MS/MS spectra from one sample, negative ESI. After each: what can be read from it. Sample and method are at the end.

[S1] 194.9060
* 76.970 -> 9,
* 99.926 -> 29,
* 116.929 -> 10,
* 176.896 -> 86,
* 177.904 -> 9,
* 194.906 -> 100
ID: Reads as inorganic or metal-containing ion. It comes off at 17.6 min. Collision energy 77.

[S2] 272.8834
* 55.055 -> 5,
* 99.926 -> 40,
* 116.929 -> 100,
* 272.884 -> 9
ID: Reads as inorganic or metal-containing ion. This scan alone may not settle the call. It comes off at 17.6 min. Collision energy 77.

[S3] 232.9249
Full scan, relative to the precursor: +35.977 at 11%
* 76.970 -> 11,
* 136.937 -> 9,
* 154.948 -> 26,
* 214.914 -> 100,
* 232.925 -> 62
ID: Reads as inorganic or metal-containing ion. It comes off at 17.6 min. Collision energy 77.

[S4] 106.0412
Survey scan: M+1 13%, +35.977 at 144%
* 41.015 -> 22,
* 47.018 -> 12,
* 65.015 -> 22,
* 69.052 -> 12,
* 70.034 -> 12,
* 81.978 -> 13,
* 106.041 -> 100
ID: Ion C5H4N3-, likely [M-H]- of C5H5N3; structure open. It comes off at 17.6 min. Collision energy 77.

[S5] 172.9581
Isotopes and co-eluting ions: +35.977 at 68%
* 76.970 -> 25 [CHO2S-],
* 154.948 -> 100 [C2H3O4S2-],
* 172.958 -> 7 [C2H5O5S2- precursor]
ID: Tentative composition C2H5O5S2-. Another ion of the same compound would help confirm this. It comes off at 17.6 min. Collision energy 77.

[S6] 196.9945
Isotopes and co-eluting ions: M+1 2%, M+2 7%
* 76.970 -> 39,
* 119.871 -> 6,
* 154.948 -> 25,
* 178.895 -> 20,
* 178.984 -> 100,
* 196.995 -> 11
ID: Reads as inorganic or metal-containing ion. It comes off at 17.6 min. Collision energy 77.

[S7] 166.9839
* 76.970 -> 32 [CHO2S-],
* 108.129 -> 18,
* 148.974 -> 100 [C4H5O2S2-],
* 166.984 -> 80 [C4H7O3S2- precursor]
ID: Ion formula C4H7O3S2-; adduct and structure open. This scan alone may not settle the call. It comes off at 17.6 min. Collision energy 77.
Chance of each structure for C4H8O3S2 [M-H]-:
- 6% CSS(=O)(=O)C=CCO (in silico)
- 5% 2,3-bis(sulfanyl)oxolane-2,4-diol, OC1COC(O)(S)C1S
- 89% something else

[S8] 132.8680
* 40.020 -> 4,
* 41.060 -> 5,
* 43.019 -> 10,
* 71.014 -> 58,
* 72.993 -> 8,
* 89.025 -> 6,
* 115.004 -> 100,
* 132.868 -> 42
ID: Not annotated. The spectrum may be mixed. It comes off at 17.6 min. Collision energy 77.

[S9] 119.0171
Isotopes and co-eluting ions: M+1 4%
* 59.967 -> 9,
* 60.975 -> 14 [CHOS-],
* 76.970 -> 59 [CHO2S-],
* 101.007 -> 9 [C4H5OS-],
* 119.017 -> 100 [C4H7O2S- precursor]
ID: Tentative composition C4H7O2S-. It comes off at 17.6 min. Collision energy 77.

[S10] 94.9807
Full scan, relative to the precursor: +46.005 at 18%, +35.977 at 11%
* 41.999 -> 8,
* 76.970 -> 100 [CHO2S-],
* 94.981 -> 43 [CH3O3S- precursor]
ID: Ion formula CH3O3S-; adduct and structure open. This scan alone may not settle the call. It comes off at 17.7 min. Collision energy 77.
Chance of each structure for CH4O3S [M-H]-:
- 21% Methanesulfonic acid, CS(=O)(=O)O
- 3% C=S(=O)(O)O
- 76% something else

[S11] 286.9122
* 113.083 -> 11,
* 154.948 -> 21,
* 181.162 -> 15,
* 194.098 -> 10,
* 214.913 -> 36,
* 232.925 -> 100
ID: Reads as inorganic or metal-containing ion. This scan alone may not settle the call. It comes off at 17.7 min. Collision energy 77.

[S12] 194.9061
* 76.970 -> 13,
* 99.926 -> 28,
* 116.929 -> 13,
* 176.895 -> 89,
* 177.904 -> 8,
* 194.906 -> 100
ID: Reads as inorganic or metal-containing ion. It comes off at 17.7 min. Collision energy 77.

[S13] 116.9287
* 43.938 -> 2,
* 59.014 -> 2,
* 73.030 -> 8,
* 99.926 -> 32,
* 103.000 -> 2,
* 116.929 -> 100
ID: No confident match or formula. It comes off at 17.7 min. Collision energy 77.

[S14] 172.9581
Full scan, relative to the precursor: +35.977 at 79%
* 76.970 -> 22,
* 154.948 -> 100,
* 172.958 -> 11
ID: Reads as inorganic or metal-containing ion. It comes off at 17.7 min. Collision energy 77.

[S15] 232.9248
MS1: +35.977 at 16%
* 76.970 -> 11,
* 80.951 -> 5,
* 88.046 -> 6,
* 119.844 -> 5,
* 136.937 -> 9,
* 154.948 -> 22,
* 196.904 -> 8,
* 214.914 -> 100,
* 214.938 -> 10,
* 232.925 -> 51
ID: Reads as inorganic or metal-containing ion. It comes off at 17.7 min. Collision energy 77.

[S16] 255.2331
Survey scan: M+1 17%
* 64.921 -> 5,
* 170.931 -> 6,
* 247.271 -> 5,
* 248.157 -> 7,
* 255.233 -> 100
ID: Ion formula C16H31O2-; adduct and structure open. It comes off at 17.7 min. Collision energy 77.

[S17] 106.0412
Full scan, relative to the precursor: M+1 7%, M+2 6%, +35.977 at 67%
* 41.015 -> 18,
* 56.995 -> 13,
* 63.957 -> 16,
* 65.015 -> 39 [C3HN2-],
* 69.963 -> 15,
* 106.041 -> 100 [C5H4N3- precursor]
ID: Ion C5H4N3-, likely [M-H]- of C5H5N3; structure open. It comes off at 17.7 min. Collision energy 77.

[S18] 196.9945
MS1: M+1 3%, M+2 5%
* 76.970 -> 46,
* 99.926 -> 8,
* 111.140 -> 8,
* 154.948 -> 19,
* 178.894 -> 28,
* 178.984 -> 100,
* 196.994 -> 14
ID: Reads as inorganic or metal-containing ion. It comes off at 17.7 min. Collision energy 77.

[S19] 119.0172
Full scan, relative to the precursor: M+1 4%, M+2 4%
* 60.975 -> 21 [CHOS-],
* 76.970 -> 66 [CHO2S-],
* 101.007 -> 11 [C4H5OS-],
* 110.105 -> 5,
* 119.017 -> 100 [C4H7O2S- precursor]
ID: Tentative composition C4H7O2S-. Class: Sulfonyls. It comes off at 17.7 min. Collision energy 77.

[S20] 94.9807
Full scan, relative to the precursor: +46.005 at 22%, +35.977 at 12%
* 66.036 -> 10,
* 76.970 -> 100 [CHO2S-],
* 91.066 -> 7,
* 94.981 -> 55 [CH3O3S- precursor]
ID: Tentative composition CH3O3S-. It comes off at 17.7 min. Collision energy 77.

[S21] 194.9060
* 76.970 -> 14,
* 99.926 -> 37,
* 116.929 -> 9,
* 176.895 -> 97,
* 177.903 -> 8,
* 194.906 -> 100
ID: Reads as inorganic or metal-containing ion. It comes off at 17.7 min. Collision energy 77.

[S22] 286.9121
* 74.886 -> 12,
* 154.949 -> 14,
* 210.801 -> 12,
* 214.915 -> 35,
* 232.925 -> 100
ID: Reads as inorganic or metal-containing ion. This scan alone may not settle the call. It comes off at 17.7 min. Collision energy 77.

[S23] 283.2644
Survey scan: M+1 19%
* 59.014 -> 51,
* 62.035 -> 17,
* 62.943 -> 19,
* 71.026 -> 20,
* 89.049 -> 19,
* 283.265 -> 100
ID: Ion C18H35O2-, likely [M-H]- of C18H36O2; structure open. It comes off at 17.7 min. Collision energy 77.

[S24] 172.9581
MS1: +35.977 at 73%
* 76.970 -> 24 [CHO2S-],
* 136.937 -> 4,
* 154.948 -> 100 [C2H3O4S2-],
* 172.959 -> 5 [C2H5O5S2- precursor]
ID: Tentative composition C2H5O5S2-. Another ion of the same compound would help confirm this. It comes off at 17.7 min. Collision energy 77.

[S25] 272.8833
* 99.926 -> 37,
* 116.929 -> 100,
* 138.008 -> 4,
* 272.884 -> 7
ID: Reads as inorganic or metal-containing ion. This scan alone may not settle the call. It comes off at 17.7 min. Collision energy 77.

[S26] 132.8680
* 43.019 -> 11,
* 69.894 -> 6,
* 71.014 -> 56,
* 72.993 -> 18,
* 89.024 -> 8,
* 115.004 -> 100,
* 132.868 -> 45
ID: Unassigned. The spectrum may be mixed. It comes off at 17.7 min. Collision energy 77.

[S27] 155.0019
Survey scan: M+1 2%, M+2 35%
* 50.972 -> 35,
* 76.970 -> 100 [CHO2S-],
* 88.047 -> 34
ID: Tentative composition C3H7O5S-. It comes off at 17.7 min. Collision energy 77.
Chance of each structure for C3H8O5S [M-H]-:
- 14% methyl 2,2-dihydroxyethanesulfonate, COS(=O)(=O)CC(O)O
- 3% 2-hydroxypropan-2-yl hydrogen sulfate, CC(C)(O)OS(=O)(=O)O
- 83% something else

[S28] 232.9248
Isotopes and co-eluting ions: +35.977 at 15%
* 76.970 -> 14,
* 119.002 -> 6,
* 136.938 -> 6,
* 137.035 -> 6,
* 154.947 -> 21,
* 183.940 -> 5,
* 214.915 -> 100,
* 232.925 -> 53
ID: Reads as inorganic or metal-containing ion. It comes off at 17.7 min. Collision energy 77.

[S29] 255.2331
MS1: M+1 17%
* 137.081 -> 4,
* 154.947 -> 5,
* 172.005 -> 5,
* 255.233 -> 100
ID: Ion formula C16H31O2-; adduct and structure open. It comes off at 17.8 min. Collision energy 77.

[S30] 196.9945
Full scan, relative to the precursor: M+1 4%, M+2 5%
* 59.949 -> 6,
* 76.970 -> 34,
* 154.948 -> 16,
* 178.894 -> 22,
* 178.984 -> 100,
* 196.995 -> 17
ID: Reads as inorganic or metal-containing ion. It comes off at 17.8 min. Collision energy 77.

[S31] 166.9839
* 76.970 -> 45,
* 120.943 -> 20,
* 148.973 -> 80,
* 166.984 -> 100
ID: Reads as inorganic or metal-containing ion. It comes off at 17.8 min. Collision energy 77.

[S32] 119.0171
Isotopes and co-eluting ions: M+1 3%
* 60.975 -> 17 [CHOS-],
* 76.970 -> 75 [CHO2S-],
* 101.007 -> 13 [C4H5OS-],
* 119.017 -> 100 [C4H7O2S- precursor]
ID: Tentative composition C4H7O2S-. It comes off at 17.8 min. Collision energy 77.

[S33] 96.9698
* 64.990 -> 12,
* 78.959 -> 100 [CClO2-],
* 95.011 -> 14,
* 96.970 -> 31 [CH2ClO3- precursor]
ID: Tentative composition CH2ClO3-. It comes off at 17.8 min. Collision energy 77.
Chance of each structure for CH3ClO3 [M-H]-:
- 37% chloromethanetriol, OC(O)(O)Cl
- 63% something else

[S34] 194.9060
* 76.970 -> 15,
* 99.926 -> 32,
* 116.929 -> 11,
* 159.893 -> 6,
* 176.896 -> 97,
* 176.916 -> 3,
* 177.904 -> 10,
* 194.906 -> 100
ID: Reads as inorganic or metal-containing ion. It comes off at 17.8 min. Collision energy 77.

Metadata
MS platform: Thermo Orbitrap Exploris 240
Sample: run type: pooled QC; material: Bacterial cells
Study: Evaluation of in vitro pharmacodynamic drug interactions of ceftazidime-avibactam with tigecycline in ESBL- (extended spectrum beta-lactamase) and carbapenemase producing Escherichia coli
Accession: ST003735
